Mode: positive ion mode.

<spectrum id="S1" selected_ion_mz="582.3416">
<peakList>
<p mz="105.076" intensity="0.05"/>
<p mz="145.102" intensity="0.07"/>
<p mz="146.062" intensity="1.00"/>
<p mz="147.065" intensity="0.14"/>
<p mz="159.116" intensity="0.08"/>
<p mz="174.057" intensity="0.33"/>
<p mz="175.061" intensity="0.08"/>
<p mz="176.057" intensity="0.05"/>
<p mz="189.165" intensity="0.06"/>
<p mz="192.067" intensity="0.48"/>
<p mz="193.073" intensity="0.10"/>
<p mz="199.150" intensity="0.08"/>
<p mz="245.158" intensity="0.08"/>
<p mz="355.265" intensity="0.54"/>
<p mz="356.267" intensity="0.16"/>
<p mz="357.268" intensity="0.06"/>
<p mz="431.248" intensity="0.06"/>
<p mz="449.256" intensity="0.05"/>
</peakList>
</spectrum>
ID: Likely formula C34H47NO7 ([M+H]+, ion C34H48NO7+). Class: Steroids and steroid derivatives. A better scan would help confirm this. (p = 0.89). RT 372 s.
Ranked candidates for C34H47NO7 [M+H]+: CC(CCC(=O)O)C1CCC2C3C(O)CC4CC(OC(=O)CC5C(=O)Nc6ccccc65)CCC4(C)C3CC(O)C12C (in silico), p=0.13 | something else, p=0.87
Assigned peaks: 431.248: C25H35O6+ | 355.265: C24H35O2+ | 245.158: C16H21O2+ | 199.150: C15H19+ | 192.067: C10H10NO3+ | 189.165: C14H21+ | 176.057: C6H10NO5+ | 174.057: C10H8NO2+ | 146.062: C9H8NO+ | 145.102: C11H13+

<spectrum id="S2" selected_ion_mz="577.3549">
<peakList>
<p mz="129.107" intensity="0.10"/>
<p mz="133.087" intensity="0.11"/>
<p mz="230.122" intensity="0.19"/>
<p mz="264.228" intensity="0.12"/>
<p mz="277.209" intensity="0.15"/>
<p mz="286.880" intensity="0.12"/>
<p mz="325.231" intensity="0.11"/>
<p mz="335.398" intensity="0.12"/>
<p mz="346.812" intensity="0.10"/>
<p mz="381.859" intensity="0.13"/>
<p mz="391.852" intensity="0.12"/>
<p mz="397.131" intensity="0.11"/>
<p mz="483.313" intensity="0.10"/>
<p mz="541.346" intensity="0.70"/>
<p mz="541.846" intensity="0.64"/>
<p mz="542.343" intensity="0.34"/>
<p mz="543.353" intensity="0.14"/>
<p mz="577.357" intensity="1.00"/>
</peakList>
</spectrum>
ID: The ion is C40H46N2Na+. This ion alone may not settle the call. Much of the strong signal is not assigned to this ion. RT 401 s.

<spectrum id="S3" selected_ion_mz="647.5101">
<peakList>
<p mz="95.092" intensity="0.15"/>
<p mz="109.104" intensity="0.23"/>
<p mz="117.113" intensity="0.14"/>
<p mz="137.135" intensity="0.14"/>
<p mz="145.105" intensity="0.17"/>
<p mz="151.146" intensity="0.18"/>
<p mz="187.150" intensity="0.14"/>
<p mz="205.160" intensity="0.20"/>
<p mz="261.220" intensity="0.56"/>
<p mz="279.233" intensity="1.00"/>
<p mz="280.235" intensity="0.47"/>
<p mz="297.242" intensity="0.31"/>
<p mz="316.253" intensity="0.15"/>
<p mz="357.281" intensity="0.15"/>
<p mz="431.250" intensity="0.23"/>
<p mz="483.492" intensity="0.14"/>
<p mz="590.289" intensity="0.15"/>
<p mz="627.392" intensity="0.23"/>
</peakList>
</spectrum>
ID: Tentative composition C36H71O9+. A better scan would help confirm this. Much of the strong signal is not assigned to this ion. RT 368 s.

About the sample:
Organism or sample type: Mus musculus
Mass spectrometer: maXis
Method: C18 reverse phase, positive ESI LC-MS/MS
Treatment: drinking water only (control)
Treatment stage: Post-treatment
Material: feces
Time: day after treatment: d8
